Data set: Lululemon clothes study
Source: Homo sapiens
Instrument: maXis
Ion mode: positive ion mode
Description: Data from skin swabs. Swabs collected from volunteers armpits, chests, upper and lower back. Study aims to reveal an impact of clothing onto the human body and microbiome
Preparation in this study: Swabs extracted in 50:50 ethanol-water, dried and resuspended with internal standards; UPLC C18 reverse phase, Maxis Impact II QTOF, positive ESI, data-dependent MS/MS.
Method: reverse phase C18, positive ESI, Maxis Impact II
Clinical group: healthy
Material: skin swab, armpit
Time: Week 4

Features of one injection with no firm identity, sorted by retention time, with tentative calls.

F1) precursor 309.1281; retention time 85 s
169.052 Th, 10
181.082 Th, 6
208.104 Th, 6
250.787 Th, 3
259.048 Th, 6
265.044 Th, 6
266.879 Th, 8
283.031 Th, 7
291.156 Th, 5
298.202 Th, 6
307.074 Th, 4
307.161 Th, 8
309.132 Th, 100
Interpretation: Ion formula probably C14H22NaO6+. This ion alone may not settle the call.

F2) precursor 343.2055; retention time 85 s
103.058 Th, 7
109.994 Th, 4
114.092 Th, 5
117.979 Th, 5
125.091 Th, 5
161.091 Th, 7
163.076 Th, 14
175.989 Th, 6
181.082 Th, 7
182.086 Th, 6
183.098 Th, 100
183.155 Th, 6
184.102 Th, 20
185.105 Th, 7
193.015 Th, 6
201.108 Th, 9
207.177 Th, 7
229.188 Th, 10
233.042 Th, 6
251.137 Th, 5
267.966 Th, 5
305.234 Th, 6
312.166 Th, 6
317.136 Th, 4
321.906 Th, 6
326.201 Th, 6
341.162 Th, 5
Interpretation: Composition C16H32NaO6+; not identified further. A better scan would help confirm this.
Peaks: 163.076 C10H11O2+ | 181.082 C8H14NaO3+ | 183.098 C8H16NaO3+ | 201.108 C8H18NaO4+

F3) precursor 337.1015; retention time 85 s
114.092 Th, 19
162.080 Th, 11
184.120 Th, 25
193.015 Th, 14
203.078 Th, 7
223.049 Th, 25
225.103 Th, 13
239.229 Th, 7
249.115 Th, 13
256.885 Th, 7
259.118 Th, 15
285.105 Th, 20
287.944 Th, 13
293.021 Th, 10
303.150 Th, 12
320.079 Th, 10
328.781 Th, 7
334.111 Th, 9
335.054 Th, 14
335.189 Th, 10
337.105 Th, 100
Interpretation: Ion formula probably C18H18NaO5+. This ion alone may not settle the call. Some main peaks are unassigned, so the spectrum may be mixed.

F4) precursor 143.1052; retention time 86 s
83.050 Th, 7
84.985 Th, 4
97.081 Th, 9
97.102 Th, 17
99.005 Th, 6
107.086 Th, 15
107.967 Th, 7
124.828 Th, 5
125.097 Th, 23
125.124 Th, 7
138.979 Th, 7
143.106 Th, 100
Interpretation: Likely formula C8H14O2 ([M+H]+, ion C8H15O2+).
Peaks: 83.050 C5H7O+ | 97.102 C7H13+ | 107.086 C8H11+ | 125.097 C8H13O+ | 143.106 C8H15O2+ (precursor)
Possible structures for C8H14O2 [M+H]+ (probability): CCCC1CCCC(=O)O1, p=32% | 2,6,6-trimethyl-2,3-dihydropyran-3-ol, CC1OC(C)(C)C=CC1O, p=4% | 7-methyloxocan-2-one, CC1CCCCC(=O)OC1, p=4% | other, p=60%

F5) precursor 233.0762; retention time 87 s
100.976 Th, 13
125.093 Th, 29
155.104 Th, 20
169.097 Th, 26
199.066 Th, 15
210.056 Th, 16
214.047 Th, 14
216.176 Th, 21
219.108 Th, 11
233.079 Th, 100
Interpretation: Ion formula probably C11H14NaO4+. A better scan would help confirm this.

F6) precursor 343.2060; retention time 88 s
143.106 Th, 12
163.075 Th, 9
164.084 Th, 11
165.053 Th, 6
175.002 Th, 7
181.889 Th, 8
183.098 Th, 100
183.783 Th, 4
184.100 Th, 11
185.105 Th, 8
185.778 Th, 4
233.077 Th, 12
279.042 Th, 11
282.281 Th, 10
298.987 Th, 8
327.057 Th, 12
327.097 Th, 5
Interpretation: Composition C16H32NaO6+; not identified further. A better scan would help confirm this.
Peaks: 143.106 C8H15O2+ | 163.075 C10H11O2+ | 183.098 C8H16NaO3+

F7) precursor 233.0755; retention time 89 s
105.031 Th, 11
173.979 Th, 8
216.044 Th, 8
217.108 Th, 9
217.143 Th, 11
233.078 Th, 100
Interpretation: Composition C11H14NaO4+; not identified further. This ion alone may not settle the call.

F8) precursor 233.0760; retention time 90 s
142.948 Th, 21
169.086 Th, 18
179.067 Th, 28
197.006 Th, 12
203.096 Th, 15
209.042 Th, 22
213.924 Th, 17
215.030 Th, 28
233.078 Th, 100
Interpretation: Ion formula probably C11H14NaO4+. A better scan would help confirm this.

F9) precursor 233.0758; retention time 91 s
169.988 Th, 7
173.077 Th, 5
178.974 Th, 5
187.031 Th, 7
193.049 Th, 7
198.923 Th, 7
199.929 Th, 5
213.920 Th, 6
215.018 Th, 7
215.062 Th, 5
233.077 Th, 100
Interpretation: Ion formula probably C11H14NaO4+. This ion alone may not settle the call.

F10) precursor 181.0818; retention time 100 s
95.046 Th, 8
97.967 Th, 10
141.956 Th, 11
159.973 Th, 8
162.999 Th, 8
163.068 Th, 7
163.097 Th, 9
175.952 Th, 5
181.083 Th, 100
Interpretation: Composition C8H14NaO3+; not identified further. This ion alone may not settle the call.

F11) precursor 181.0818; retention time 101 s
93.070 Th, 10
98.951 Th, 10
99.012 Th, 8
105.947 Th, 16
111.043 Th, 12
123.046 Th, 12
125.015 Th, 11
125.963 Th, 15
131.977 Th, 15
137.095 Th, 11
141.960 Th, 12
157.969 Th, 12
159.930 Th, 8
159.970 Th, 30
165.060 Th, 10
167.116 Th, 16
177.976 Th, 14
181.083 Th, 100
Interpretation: Reads as inorganic or metal-containing ion. A better scan would help confirm this.

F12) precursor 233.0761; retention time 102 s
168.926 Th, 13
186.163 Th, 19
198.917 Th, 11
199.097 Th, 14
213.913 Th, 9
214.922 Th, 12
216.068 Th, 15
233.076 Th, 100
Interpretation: Ion formula probably C11H14NaO4+. This ion alone may not settle the call.

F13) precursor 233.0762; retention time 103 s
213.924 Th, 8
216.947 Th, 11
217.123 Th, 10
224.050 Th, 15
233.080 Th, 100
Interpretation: Ion formula probably C11H14NaO4+. This ion alone may not settle the call.

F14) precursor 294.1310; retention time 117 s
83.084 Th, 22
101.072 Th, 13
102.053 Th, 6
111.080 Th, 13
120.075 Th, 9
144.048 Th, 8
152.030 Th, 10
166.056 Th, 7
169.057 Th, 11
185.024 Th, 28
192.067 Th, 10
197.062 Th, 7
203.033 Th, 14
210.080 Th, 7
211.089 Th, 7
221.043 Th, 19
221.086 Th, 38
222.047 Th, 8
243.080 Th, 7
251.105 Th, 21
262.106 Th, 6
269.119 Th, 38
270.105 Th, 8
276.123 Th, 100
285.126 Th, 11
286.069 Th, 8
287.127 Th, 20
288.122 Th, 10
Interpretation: Ion formula probably C15H20NO5+. A better scan would help confirm this. Some main peaks are unassigned, so the spectrum may be mixed.

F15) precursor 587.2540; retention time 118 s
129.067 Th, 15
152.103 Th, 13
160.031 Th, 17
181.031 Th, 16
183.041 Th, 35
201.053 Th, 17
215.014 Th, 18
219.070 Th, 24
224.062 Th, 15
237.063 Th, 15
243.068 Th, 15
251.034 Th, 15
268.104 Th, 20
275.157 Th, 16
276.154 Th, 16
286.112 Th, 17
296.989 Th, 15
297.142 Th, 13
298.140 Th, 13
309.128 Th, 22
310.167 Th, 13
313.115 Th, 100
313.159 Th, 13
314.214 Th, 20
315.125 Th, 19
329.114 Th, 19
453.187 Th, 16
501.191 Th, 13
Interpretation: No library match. Tentative formulas, best first: C29H39N4O7S+ 0.36.

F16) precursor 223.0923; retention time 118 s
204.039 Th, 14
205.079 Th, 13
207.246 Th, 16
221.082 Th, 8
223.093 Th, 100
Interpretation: Ion formula probably C10H16NaO4+. This ion alone may not settle the call.

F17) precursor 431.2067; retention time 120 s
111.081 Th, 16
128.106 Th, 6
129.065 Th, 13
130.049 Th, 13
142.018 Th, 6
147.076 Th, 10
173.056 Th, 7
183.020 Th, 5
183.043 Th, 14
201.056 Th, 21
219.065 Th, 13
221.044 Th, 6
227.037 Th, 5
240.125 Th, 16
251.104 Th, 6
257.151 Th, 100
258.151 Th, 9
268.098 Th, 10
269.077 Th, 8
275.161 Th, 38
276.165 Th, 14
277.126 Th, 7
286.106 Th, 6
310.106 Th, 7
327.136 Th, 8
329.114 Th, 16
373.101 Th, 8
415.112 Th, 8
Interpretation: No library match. Tentative formulas, best first: C25H27N4O3+ 0.11.

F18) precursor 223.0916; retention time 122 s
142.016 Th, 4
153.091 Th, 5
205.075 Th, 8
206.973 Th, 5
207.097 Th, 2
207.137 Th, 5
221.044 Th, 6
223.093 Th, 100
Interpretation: Ion formula probably C10H16NaO4+. This ion alone may not settle the call.

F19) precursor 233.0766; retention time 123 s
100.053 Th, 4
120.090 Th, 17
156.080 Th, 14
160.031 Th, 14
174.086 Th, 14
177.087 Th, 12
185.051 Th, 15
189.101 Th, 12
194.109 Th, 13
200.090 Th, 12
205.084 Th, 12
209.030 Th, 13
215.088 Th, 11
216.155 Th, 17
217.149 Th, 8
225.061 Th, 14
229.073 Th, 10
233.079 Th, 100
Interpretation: Ion formula probably C11H14NaO4+. This ion alone may not settle the call.
